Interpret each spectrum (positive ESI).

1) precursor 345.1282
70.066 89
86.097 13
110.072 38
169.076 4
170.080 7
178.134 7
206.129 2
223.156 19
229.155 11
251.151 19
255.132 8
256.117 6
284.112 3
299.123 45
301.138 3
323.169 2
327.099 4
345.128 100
Losses from the precursor: CH2O2 to 299.123. Fragments with one fitting formula: 110.072 C5H8N3+, 86.097 C5H12N+. Often a marker: 110.072 (histidine immonium); isomers are possible. Retention time: 9.2 min.

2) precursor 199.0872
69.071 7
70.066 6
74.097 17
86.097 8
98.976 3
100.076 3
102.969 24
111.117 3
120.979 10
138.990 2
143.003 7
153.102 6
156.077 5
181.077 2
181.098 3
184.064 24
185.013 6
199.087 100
Ion C12H11N2O+, likely [M+H]+ of C12H10N2O; structure open. Retention time: 9.1 min.

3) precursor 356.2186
69.071 3
70.066 14 C4H8N+
72.082 2
73.048 26
74.047 6
74.051 2
84.045 12 C4H6NO+
86.097 100 C5H12N+
91.058 37
92.058 5
116.071 2
129.066 14 C5H9N2O2+
132.102 56 C6H14NO2+
197.129 44 C10H17N2O2+ (C7H13NO3 lost)
225.124 2
269.979 2
285.010 10
286.010 27
Ion C17H30N3O5+, likely [M+H]+ of C17H29N3O5; structure open. Estimated probability 0.79. Retention time: 9.3 min.

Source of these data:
Organism or sample type: Pseudomonas fluorescens
Acquired on: Q Exactive
Preparation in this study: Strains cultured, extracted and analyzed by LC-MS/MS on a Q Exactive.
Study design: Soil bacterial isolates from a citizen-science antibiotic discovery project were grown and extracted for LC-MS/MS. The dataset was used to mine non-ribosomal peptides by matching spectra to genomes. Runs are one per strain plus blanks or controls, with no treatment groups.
Strain: PgKB31
Dataset: Tiny Earth JGI strains Batch 1
Tags: Tiny Earth, JGI, Antibiotic Discovery
